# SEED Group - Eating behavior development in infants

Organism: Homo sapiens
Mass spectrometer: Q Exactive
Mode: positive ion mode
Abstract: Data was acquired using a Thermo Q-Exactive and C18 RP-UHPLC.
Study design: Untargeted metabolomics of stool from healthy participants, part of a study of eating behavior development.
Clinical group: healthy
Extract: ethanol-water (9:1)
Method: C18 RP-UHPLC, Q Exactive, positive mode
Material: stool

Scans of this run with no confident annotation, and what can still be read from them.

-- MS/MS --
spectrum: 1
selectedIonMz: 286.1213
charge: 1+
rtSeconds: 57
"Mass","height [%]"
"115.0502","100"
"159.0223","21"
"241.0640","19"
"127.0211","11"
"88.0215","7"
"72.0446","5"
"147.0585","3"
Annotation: Mass differences fit C2H7N to 241.0640. Ion formula probably C12H20N3O3S+.

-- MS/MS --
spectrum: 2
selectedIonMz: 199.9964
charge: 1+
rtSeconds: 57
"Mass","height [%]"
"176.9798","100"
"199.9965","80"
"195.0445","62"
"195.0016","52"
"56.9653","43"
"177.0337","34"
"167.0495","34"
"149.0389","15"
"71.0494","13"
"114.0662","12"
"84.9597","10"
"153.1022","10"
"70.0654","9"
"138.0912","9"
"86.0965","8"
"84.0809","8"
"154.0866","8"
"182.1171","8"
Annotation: Reads as iron adduct ion (FeC2H9N4O2Na+).

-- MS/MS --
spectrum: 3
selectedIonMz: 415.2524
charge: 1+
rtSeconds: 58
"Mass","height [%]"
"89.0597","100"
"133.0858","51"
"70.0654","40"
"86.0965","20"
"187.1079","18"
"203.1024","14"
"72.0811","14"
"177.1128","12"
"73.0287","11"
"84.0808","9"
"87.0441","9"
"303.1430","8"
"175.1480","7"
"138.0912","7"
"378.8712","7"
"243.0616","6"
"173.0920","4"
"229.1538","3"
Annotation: Fragments with one fitting formula: 89.0597 C4H9O2+, 86.0965 C5H12N+, 73.0287 C3H5O2+, 72.0811 C4H10N+, 70.0654 C4H8N+.

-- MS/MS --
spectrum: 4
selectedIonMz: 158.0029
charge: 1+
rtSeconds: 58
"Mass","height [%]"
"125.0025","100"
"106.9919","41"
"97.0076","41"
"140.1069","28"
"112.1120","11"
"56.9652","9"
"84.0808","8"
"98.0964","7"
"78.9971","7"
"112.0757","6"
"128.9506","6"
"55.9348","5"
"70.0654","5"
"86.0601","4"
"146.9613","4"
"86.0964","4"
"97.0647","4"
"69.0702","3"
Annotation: No annotation.

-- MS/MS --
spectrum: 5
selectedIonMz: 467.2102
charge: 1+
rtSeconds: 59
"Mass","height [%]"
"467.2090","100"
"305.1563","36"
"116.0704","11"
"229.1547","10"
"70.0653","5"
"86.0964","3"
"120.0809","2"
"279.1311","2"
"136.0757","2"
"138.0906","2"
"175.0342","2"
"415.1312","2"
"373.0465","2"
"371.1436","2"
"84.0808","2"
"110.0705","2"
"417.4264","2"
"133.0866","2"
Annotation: Mass differences fit C6H10O5 to 305.1563. Fragments with one fitting formula: 136.0757 C8H10NO+, 120.0809 C8H10N+, 116.0704 C5H10NO2+, 86.0964 C5H12N+, 70.0653 C4H8N+.

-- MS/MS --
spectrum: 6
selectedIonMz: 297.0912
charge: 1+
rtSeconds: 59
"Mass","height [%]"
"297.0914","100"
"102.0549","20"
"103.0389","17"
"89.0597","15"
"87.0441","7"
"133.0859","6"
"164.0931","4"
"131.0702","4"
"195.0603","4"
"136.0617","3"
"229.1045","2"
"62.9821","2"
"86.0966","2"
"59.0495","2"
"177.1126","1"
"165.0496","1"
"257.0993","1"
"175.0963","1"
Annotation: Fragments with one fitting formula: 103.0389 C4H7O3+, 102.0549 C4H8NO2+, 89.0597 C4H9O2+, 87.0441 C4H7O2+, 86.0966 C5H12N+.

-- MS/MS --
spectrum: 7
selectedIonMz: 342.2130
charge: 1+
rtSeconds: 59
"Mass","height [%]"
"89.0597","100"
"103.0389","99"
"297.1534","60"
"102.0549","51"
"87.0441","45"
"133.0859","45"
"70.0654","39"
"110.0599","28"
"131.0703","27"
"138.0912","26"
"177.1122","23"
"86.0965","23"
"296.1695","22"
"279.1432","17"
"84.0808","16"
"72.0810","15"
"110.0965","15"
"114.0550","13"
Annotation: Ion formula probably C14H32NO8+. A better scan would help confirm this.

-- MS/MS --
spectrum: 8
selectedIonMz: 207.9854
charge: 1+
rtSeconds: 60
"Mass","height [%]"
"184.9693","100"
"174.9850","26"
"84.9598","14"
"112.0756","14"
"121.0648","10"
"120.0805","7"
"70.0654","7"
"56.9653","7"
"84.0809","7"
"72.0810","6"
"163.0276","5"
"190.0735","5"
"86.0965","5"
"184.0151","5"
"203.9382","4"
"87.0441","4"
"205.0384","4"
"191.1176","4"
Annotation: Reads as calcium adduct ion (CaC6H6N3OS+).

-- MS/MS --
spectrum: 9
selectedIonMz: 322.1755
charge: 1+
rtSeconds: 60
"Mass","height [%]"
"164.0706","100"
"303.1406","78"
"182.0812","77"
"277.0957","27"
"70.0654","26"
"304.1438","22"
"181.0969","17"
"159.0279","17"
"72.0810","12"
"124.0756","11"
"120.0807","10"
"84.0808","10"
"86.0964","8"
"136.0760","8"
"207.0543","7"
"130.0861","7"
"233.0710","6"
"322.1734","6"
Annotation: Ion formula probably C16H24N3O4+. A better scan would help confirm this.

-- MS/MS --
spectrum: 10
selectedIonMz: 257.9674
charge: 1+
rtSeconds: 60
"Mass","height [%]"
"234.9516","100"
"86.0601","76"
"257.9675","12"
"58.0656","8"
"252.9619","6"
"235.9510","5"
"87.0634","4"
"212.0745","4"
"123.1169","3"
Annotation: No confident match or formula.

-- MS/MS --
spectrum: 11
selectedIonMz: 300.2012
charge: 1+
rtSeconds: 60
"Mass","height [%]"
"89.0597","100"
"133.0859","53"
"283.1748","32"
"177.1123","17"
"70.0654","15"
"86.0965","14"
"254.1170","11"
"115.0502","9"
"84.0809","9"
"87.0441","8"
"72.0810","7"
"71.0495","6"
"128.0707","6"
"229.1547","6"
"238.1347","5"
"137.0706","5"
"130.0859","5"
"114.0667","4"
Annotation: Mass differences fit NH3 to 283.1748. Likely Hexaethylene glycol, OCCOCCOCCOCCOCCOCCO or a close isomer (C12H26O7, [M+NH4]+). Class: Organooxygen compounds.
Possible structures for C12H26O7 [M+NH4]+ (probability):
- Hexaethylene glycol, OCCOCCOCCOCCOCCOCCO (0.46)
- none of these (0.54)

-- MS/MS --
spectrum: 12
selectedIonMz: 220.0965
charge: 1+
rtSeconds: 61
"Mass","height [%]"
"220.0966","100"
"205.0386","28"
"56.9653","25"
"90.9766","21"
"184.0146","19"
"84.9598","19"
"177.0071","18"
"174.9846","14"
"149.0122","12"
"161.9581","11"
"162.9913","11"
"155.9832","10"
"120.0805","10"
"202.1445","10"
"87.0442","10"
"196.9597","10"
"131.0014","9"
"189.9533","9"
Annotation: Ion formula probably C12H14NO3+.

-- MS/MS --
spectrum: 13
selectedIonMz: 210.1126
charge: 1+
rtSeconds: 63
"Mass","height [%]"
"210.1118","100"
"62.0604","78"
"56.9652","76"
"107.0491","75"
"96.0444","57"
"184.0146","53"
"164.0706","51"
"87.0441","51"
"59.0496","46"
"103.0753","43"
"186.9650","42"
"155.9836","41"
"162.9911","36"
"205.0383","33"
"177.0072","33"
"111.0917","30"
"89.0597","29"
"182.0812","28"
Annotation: Mass differences fit C2H4 to 182.0812, C2H6O to 164.0706. Peaks explained: 107.0491 C7H7O+, 62.0604 C2H8NO+. Likely formula C11H15NO3 ([M+H]+, ion C11H16NO3+).
Possible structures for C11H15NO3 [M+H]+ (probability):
- N-(2-hydroxyethyl)-3-(4-hydroxyphenyl)propanamide, O=C(CCc1ccc(O)cc1)NCCO (0.14)
- none of these (0.86)

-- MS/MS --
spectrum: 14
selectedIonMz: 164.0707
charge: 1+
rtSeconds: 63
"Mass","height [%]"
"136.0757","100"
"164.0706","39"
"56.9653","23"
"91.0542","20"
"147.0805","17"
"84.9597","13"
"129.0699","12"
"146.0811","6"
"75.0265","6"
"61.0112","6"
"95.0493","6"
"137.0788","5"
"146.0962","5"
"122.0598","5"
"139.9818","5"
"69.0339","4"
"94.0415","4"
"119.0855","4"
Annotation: Mass differences fit CO to 136.0757. Fragment formulas: 136.0757 C8H10NO+, 91.0542 C7H7+. Likely formula C9H9NO2 ([M+H]+, ion C9H10NO2+).

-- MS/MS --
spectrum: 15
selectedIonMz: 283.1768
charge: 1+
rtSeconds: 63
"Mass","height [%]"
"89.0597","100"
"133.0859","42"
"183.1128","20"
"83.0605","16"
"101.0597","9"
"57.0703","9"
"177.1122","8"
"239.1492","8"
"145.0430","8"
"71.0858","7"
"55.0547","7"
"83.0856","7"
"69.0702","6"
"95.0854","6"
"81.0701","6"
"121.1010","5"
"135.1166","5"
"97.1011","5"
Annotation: Fragment formulas: 101.0597 C5H9O2+, 89.0597 C4H9O2+. Tentatively Hexaethylene glycol, OCCOCCOCCOCCOCCOCCO or a related isomer (C12H26O7, [M+H]+). Class: Organooxygen compounds.
Possible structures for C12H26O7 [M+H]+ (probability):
- Hexaethylene glycol, OCCOCCOCCOCCOCCOCCO (0.45)
- none of these (0.55)

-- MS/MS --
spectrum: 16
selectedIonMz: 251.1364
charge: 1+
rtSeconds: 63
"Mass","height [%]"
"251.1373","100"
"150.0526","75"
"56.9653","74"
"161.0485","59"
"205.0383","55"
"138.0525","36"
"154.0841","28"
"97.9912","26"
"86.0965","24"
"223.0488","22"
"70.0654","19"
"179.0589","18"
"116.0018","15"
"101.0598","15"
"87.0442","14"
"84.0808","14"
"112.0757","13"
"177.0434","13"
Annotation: Likely formula C11H20N2O3 ([M+Na]+, ion C11H20N2NaO3+).

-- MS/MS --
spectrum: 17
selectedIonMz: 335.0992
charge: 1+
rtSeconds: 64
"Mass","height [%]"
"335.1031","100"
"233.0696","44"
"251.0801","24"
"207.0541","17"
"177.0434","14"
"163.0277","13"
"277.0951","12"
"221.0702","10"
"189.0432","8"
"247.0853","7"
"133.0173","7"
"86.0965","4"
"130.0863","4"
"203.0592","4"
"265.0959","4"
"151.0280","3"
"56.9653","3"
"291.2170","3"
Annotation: Reads as metal adduct ion.

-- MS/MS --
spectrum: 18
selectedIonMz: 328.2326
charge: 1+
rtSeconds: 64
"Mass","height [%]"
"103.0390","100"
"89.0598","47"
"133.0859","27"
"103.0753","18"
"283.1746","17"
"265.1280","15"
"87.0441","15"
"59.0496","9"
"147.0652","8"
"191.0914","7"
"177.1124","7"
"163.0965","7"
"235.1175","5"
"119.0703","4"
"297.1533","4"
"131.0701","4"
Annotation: Mass differences fit C2H7N to 283.1746. Assigned ions: 283.1746 C12H27O7+, 103.0753 C5H11O2+, 103.0390 C4H7O3+, 89.0598 C4H9O2+, 87.0441 C4H7O2+, 59.0496 C3H7O+. Likely formula C14H30O7 ([M+NH4]+, ion C14H34NO7+). Class: Organooxygen compounds.

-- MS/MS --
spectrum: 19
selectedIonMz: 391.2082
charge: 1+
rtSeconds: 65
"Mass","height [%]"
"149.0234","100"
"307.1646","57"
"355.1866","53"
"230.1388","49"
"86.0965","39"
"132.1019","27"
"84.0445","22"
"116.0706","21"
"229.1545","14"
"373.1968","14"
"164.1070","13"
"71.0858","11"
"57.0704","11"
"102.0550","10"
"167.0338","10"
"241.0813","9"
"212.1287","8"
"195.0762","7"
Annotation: Mass differences fit H2O to 373.1968, 2 H2O to 355.1866, C6H10O5 to 229.1545. Likely formula C17H30N2O8 ([M+H]+, ion C17H31N2O8+). Class: Carboxylic acids and derivatives. A better scan would help confirm this.
Possible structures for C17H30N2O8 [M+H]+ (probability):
- CC(C)CC(NCC(=O)C(O)C(O)C(O)CO)C(=O)N1CCCC1C(=O)O (in silico) (0.12)
- none of these (0.88)

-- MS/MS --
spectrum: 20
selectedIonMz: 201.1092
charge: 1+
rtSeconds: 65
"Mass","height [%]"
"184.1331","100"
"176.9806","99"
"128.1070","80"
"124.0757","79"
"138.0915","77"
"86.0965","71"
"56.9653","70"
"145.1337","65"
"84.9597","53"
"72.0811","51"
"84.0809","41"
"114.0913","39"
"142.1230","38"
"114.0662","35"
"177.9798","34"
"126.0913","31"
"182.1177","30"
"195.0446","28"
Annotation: Fragments with one fitting formula: 128.1070 C7H14NO+, 124.0757 C7H10NO+, 84.0809 C5H10N+.

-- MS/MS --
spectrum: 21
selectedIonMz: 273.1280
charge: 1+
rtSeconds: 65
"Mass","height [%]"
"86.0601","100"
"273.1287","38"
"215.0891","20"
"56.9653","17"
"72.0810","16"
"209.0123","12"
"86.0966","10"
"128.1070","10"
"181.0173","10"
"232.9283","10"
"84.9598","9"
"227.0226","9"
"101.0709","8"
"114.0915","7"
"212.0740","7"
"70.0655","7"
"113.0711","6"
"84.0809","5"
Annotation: Fragments with one fitting formula: 114.0915 C6H12NO+, 101.0709 C4H9N2O+, 86.0966 C5H12N+, 86.0601 C4H8NO+, 72.0810 C4H10N+.

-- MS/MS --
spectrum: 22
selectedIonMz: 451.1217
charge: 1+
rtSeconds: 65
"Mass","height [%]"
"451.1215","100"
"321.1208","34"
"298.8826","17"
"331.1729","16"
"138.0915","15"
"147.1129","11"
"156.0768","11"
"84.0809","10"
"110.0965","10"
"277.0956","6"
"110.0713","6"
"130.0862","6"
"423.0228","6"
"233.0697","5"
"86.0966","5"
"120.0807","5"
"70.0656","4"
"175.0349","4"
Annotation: Fragments with one fitting formula: 147.1129 C6H15N2O2+, 138.0915 C8H12NO+, 110.0965 C7H12N+, 86.0966 C5H12N+, 84.0809 C5H10N+.

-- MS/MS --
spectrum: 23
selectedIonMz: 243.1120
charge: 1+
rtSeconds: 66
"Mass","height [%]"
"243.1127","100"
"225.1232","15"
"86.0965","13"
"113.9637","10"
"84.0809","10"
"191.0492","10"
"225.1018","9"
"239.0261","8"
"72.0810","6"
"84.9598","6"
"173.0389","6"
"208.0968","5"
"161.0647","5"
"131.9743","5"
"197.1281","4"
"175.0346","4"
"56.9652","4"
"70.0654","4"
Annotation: Mass differences fit H2O to 225.1018. Fragments with one fitting formula: 86.0965 C5H12N+, 84.0809 C5H10N+, 72.0810 C4H10N+, 70.0654 C4H8N+.

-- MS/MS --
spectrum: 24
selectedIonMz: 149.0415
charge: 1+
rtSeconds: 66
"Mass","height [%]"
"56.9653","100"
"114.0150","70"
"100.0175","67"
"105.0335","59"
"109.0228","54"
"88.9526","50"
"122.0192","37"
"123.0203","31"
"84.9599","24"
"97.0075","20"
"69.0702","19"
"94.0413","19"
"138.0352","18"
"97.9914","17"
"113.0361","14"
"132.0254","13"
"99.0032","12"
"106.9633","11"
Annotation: Unassigned.

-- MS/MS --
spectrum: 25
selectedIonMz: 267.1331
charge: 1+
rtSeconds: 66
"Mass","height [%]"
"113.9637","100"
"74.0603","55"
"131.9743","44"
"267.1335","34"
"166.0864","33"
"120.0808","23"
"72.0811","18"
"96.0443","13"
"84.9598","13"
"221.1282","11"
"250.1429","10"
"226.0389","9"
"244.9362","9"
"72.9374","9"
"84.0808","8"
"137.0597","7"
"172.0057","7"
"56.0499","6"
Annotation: Mass differences fit CH2O2 to 221.1282. Fragment formulas: 166.0864 C9H12NO2+, 74.0603 C3H8NO+. Ion formula C13H19N2O4+; adduct and structure open.
